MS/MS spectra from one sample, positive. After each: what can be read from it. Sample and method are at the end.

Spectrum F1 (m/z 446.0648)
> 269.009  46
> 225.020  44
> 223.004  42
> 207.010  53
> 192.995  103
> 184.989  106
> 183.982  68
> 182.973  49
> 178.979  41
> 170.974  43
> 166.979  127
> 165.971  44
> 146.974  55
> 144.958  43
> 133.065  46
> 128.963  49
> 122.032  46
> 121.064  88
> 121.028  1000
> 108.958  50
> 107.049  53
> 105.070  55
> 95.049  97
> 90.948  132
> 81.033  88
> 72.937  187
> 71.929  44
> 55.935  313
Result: Low-mass fragments fit 121.064 C8H9O+, 107.049 C7H7O+, 105.070 C8H9+, 95.049 C6H7O+, 81.033 C5H5O+. tR 2.2 min.

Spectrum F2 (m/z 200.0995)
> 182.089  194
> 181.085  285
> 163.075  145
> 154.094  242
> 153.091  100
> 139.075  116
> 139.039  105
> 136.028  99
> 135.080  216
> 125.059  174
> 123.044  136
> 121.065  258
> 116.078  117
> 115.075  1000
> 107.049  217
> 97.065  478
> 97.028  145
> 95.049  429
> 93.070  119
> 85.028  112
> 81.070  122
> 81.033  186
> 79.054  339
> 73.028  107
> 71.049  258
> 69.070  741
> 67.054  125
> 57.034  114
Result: Ion C10H15O4+, likely [M+H]+ of C10H14O4; structure open. The selected precursor is its M+1 isotope peak. Confidence 0.82. tR 2.3 min.

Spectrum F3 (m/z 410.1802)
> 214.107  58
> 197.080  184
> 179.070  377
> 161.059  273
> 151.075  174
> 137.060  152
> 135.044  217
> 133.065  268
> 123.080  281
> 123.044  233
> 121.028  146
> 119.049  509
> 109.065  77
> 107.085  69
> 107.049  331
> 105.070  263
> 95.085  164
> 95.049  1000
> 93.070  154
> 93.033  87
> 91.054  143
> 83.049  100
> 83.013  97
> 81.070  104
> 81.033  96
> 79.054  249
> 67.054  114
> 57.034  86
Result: Ion formula probably C20H28NO8+. Confidence 0.63. tR 2.2 min.
Fragment ions: m/z 214.107 C10H16NO4+; m/z 197.080 C10H13O4+; m/z 179.070 C10H11O3+; m/z 161.059 C10H9O2+; m/z 151.075 C9H11O2+; m/z 137.060 C8H9O2+; m/z 135.044 C8H7O2+; m/z 133.065 C9H9O+; m/z 123.080 C8H11O+; m/z 123.044 C7H7O2+; m/z 121.028 C7H5O2+; m/z 119.049 C8H7O+; m/z 109.065 C7H9O+; m/z 107.085 C8H11+; m/z 107.049 C7H7O+; m/z 105.070 C8H9+; m/z 95.085 C7H11+; m/z 95.049 C6H7O+; m/z 93.070 C7H9+; m/z 93.033 C6H5O+; m/z 91.054 C7H7+; m/z 83.049 C5H7O+; m/z 83.013 C4H3O2+; m/z 81.070 C6H9+; m/z 81.033 C5H5O+; m/z 79.054 C6H7+; m/z 67.054 C5H7+; m/z 57.034 C3H5O+
Chance of each structure for C20H24O8 [M+NH4]+: Vermiculine, CC(=O)CC1CCC(=O)C=CC(=O)OC(CC(C)=O)CCC(=O)C=CC(=O)O1 (20%); Vermiculinic acid, CC(=O)C=CCCC(=O)C=CC(=O)OC(CCC(=O)C=CC(=O)O)CC(C)=O (13%); something else (67%)

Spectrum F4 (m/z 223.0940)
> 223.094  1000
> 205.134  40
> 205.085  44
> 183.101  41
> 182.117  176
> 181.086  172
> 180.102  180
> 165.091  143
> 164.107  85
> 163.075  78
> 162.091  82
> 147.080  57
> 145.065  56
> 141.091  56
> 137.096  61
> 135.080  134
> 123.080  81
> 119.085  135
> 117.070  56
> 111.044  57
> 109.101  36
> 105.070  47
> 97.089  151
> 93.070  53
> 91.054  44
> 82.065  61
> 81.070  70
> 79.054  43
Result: Low-mass fragments fit 141.091 C8H13O2+, 137.096 C9H13O+, 123.080 C8H11O+, 111.044 C6H7O2+, 109.101 C8H13+, 93.070 C7H9+, 82.065 C5H8N+, 81.070 C6H9+, 79.054 C6H7+. tR 2.2 min.

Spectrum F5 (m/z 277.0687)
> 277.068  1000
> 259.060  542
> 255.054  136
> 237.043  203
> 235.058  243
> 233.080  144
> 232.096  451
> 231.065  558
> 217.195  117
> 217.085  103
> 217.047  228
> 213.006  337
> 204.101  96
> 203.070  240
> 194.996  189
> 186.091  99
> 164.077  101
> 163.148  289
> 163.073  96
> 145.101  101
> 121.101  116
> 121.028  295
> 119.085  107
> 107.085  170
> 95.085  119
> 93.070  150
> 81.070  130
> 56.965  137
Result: Losses from the precursor: C2H2O to 235.058, CO2 to 233.080, C2H4O2 to 217.047, C2H2O3 to 203.070. Low-mass fragments fit 121.101 C9H13+, 119.085 C9H11+, 107.085 C8H11+, 95.085 C7H11+, 93.070 C7H9+, 81.070 C6H9+. tR 2.4 min.

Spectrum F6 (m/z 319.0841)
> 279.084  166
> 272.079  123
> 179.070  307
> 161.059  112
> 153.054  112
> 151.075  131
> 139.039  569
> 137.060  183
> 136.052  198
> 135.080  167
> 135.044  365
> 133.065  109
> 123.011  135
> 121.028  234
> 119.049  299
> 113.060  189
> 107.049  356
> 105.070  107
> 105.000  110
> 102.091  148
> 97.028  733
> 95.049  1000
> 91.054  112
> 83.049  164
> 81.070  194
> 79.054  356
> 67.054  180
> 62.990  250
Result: Ion formula probably C13H19O7S+. Confidence 0.63. tR 2.3 min.
Fragment ions: m/z 179.070 C10H11O3+; m/z 161.059 C10H9O2+; m/z 153.054 C8H9O3+; m/z 151.075 C9H11O2+; m/z 139.039 C7H7O3+; m/z 137.060 C8H9O2+; m/z 136.052 C8H8O2+•; m/z 135.080 C9H11O+; m/z 135.044 C8H7O2+; m/z 133.065 C9H9O+; m/z 123.011 C3H7O3S+; m/z 121.028 C7H5O2+; m/z 119.049 C8H7O+; m/z 113.060 C6H9O2+; m/z 107.049 C7H7O+; m/z 105.070 C8H9+; m/z 105.000 C3H5O2S+; m/z 97.028 C5H5O2+; m/z 95.049 C6H7O+; m/z 91.054 C7H7+; m/z 83.049 C5H7O+; m/z 81.070 C6H9+; m/z 79.054 C6H7+; m/z 67.054 C5H7+; m/z 62.990 CH3OS+

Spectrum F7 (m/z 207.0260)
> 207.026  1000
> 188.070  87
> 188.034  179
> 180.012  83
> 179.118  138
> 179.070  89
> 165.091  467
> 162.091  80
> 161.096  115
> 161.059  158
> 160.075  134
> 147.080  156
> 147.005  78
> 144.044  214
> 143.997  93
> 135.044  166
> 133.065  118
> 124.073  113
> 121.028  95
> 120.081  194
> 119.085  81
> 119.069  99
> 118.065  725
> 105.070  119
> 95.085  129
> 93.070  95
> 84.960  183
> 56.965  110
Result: Losses from the precursor: C2H4O2 to 147.005. tR 2.3 min.

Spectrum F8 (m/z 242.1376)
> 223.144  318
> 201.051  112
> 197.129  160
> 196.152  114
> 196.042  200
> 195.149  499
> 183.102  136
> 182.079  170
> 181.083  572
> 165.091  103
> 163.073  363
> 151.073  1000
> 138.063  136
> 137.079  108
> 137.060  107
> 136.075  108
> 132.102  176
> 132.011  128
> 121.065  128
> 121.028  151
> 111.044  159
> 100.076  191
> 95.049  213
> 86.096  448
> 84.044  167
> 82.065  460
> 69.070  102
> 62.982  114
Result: Ion formula probably C12H20NO4+. A better scan would help confirm this. Some main peaks are unassigned, so the spectrum may be mixed. tR 2.3 min.

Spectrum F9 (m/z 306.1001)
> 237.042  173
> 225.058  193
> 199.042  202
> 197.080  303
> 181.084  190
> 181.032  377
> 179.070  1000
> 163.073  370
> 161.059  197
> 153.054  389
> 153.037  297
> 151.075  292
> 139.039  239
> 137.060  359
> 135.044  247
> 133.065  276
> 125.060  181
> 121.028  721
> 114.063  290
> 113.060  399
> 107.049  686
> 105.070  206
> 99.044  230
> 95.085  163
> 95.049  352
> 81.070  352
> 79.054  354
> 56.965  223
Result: Ion C12H20NO6S+, likely [M+NH4]+ of C12H16O6S; structure open. Confidence 0.86. tR 2.4 min.
Fragment ions: m/z 237.042 C8H13O6S+; m/z 225.058 C11H13O3S+; m/z 199.042 C9H11O3S+; m/z 197.080 C10H13O4+; m/z 181.032 C9H9O2S+; m/z 179.070 C10H11O3+; m/z 161.059 C10H9O2+; m/z 153.054 C8H9O3+; m/z 153.037 C8H9OS+; m/z 151.075 C9H11O2+; m/z 139.039 C7H7O3+; m/z 137.060 C8H9O2+; m/z 135.044 C8H7O2+; m/z 133.065 C9H9O+; m/z 125.060 C7H9O2+; m/z 121.028 C7H5O2+; m/z 113.060 C6H9O2+; m/z 107.049 C7H7O+; m/z 105.070 C8H9+; m/z 99.044 C5H7O2+; m/z 95.085 C7H11+; m/z 95.049 C6H7O+; m/z 81.070 C6H9+; m/z 79.054 C6H7+

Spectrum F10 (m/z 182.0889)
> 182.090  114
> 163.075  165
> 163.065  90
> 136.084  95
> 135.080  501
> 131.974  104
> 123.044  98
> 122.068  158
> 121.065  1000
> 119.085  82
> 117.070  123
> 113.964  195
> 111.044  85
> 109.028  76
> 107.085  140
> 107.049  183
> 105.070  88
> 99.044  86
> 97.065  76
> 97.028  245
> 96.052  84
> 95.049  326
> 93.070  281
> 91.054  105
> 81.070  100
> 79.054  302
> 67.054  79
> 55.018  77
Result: Ion C10H13O3+, likely [M+H]+ of C10H12O3; structure open. The selected precursor is its M+1 isotope peak. Confidence 0.80. tR 2.3 min.

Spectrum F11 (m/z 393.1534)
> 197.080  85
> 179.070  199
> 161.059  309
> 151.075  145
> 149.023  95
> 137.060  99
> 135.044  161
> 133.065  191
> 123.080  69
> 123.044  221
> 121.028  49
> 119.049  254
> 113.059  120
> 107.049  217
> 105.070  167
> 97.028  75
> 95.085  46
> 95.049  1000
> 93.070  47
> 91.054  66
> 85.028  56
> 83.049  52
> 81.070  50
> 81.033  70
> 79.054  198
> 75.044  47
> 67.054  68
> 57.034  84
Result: Ion formula probably C20H25O8+. Confidence 0.81. tR 2.2 min.
Fragment ions: m/z 197.080 C10H13O4+; m/z 179.070 C10H11O3+; m/z 161.059 C10H9O2+; m/z 151.075 C9H11O2+; m/z 149.023 C8H5O3+; m/z 137.060 C8H9O2+; m/z 135.044 C8H7O2+; m/z 133.065 C9H9O+; m/z 123.080 C8H11O+; m/z 123.044 C7H7O2+; m/z 121.028 C7H5O2+; m/z 119.049 C8H7O+; m/z 113.059 C6H9O2+; m/z 107.049 C7H7O+; m/z 105.070 C8H9+; m/z 97.028 C5H5O2+; m/z 95.085 C7H11+; m/z 95.049 C6H7O+; m/z 93.070 C7H9+; m/z 91.054 C7H7+; m/z 85.028 C4H5O2+; m/z 83.049 C5H7O+; m/z 81.070 C6H9+; m/z 81.033 C5H5O+; m/z 79.054 C6H7+; m/z 75.044 C3H7O2+; m/z 67.054 C5H7+; m/z 57.034 C3H5O+
Chance of each structure: Vermiculine, CC(=O)CC1CCC(=O)C=CC(=O)OC(CC(C)=O)CCC(=O)C=CC(=O)O1 as [M+H]+ (19%); Diplopyrone, CC(O)C1C=CC2OC(=O)C=CC2O1 as [2M+H]+ (10%); Diplobifuranylone D, CC(O)C1C=CC(C2C=CC(=O)O2)O1 as [2M+H]+ (3%); something else (68%)

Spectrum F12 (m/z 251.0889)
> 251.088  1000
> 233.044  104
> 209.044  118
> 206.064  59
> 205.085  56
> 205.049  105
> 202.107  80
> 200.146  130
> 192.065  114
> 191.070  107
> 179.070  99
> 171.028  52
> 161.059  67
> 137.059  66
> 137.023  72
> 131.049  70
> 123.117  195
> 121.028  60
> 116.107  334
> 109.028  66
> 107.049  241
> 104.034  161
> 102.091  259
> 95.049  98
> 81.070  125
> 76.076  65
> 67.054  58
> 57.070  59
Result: Losses from the precursor: CH2O2 to 205.085. Low-mass fragments fit 123.117 C9H15+, 116.107 C6H14NO+, 109.028 C6H5O2+, 107.049 C7H7O+, 104.034 C3H6NO3+, 102.091 C5H12NO+, 95.049 C6H7O+, 81.070 C6H9+, 76.076 C3H10NO+, 67.054 C5H7+, 57.070 C4H9+. Ranked ion formulas (unconfirmed): C7H16N4O4P+, score 0.19. tR 2.3 min.

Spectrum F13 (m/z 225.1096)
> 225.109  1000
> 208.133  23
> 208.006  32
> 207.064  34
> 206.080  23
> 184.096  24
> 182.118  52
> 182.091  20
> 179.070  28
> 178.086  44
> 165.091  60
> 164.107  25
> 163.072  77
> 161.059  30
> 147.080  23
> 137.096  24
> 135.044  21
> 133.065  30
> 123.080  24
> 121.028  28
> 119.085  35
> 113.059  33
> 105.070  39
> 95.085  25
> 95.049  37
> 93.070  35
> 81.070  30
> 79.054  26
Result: Ion formula probably C10H18NaO4+. Confidence 0.59. tR 2.2 min.
Fragment ions: m/z 225.109 precursor; m/z 165.091 C10H13O2+; m/z 163.072 C8H12NaO2+; m/z 147.080 C10H11O+; m/z 137.096 C9H13O+; m/z 133.065 C9H9O+; m/z 123.080 C8H11O+; m/z 119.085 C9H11+; m/z 113.059 C6H9O2+; m/z 105.070 C8H9+; m/z 95.085 C7H11+; m/z 95.049 C6H7O+; m/z 93.070 C7H9+; m/z 81.070 C6H9+; m/z 79.054 C6H7+

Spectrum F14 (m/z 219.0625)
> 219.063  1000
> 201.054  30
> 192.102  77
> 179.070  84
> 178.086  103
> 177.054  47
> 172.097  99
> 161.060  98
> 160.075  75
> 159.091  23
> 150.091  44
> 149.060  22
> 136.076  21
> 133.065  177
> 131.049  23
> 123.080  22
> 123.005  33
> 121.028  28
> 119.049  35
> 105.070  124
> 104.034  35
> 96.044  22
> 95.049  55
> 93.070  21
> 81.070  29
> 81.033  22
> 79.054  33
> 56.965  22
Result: Ion C10H12NaO4+, likely [M+Na]+ of C10H12O4; structure open. Confidence 0.80. tR 2.2 min.
Fragment ions: m/z 219.063 precursor; m/z 179.070 C10H11O3+; m/z 177.054 C10H9O3+; m/z 161.060 C10H9O2+; m/z 149.060 C9H9O2+; m/z 133.065 C9H9O+; m/z 131.049 C9H7O+; m/z 123.080 C8H11O+; m/z 123.005 C4H4NaO3+; m/z 121.028 C7H5O2+; m/z 119.049 C8H7O+; m/z 105.070 C8H9+; m/z 95.049 C6H7O+; m/z 93.070 C7H9+; m/z 81.070 C6H9+; m/z 81.033 C5H5O+; m/z 79.054 C6H7+

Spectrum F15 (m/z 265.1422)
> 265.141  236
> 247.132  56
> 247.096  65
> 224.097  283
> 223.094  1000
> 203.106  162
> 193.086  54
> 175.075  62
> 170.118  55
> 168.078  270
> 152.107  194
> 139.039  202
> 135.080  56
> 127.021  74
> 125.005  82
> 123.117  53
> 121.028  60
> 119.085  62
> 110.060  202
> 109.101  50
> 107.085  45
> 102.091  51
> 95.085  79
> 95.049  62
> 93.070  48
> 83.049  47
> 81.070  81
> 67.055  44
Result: Ion formula C15H21O4+; adduct and structure open. A better scan would help confirm this. Some main peaks are unassigned, so the spectrum may be mixed. tR 2.3 min.

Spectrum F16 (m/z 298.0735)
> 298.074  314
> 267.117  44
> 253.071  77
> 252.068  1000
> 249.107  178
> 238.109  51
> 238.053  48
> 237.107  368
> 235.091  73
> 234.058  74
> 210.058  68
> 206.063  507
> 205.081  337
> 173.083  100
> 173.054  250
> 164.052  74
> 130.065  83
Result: Ion C13H16NO5S+, likely [M+H]+ of C13H15NO5S; structure open. Confidence 0.88. tR 2.2 min.
Fragment ions: m/z 298.074 precursor; m/z 252.068 C12H14NO3S+; m/z 238.053 C11H12NO3S+; m/z 234.058 C12H12NO2S+; m/z 210.058 C10H12NO2S+; m/z 206.063 C11H12NOS+; m/z 164.052 C9H10NS+; m/z 130.065 C9H8N+

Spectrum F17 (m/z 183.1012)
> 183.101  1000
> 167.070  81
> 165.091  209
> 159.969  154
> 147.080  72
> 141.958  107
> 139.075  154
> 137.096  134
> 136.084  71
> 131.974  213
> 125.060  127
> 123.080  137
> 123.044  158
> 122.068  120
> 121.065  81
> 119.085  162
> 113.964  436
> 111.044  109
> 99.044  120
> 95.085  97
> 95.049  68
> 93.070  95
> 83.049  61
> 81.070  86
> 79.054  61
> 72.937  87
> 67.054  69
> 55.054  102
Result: Ion C10H15O3+, likely [M+H]+ of C10H14O3; structure open. Confidence 0.80. tR 2.2 min.
Fragment ions: m/z 183.101 precursor; m/z 167.070 C9H11O3+; m/z 165.091 C10H13O2+; m/z 147.080 C10H11O+; m/z 139.075 C8H11O2+; m/z 137.096 C9H13O+; m/z 125.060 C7H9O2+; m/z 123.080 C8H11O+; m/z 123.044 C7H7O2+; m/z 121.065 C8H9O+; m/z 119.085 C9H11+; m/z 111.044 C6H7O2+; m/z 99.044 C5H7O2+; m/z 95.085 C7H11+; m/z 95.049 C6H7O+; m/z 93.070 C7H9+; m/z 83.049 C5H7O+; m/z 81.070 C6H9+; m/z 79.054 C6H7+; m/z 67.054 C5H7+; m/z 55.054 C4H7+

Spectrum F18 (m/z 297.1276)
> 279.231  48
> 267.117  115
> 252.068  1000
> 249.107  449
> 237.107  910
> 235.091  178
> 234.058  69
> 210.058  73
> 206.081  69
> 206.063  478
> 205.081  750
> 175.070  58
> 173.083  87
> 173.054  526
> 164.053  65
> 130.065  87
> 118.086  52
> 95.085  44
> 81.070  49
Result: Ion formula probably C9H18N6NaO4+. A better scan would help confirm this. Confidence 0.73. tR 2.2 min.
Fragment ions: m/z 267.117 C8H16N6NaO3+; m/z 249.107 C8H14N6NaO2+; m/z 237.107 C7H14N6NaO2+; m/z 235.091 C7H12N6NaO2+; m/z 205.081 C6H10N6NaO+; m/z 118.086 C5H12NO2+
Chance of each structure for C9H18N6O4 [M+Na]+: COCN(CO)c1nc(N)nc(N(CO)COC)n1 (in silico) (8%); COCN(COC)c1nc(N)nc(N(CO)CO)n1 (5%); COCNc1nc(NCOC)nc(N(CO)CO)n1 (4%); something else (83%)

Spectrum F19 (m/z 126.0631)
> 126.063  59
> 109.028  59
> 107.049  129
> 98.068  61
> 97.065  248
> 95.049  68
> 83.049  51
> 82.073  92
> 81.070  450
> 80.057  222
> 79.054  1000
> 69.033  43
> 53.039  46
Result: Ion formula probably C7H9O2+. The selected precursor is its M+1 isotope peak. Confidence 0.51. tR 2.2 min.

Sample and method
Organism or sample type: Alternaria
Acquired on: Q Exactive
Sample: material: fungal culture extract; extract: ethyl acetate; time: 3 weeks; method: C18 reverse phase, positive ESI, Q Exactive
Data set: Chemical and Genetic Fungal Diversity
Accession: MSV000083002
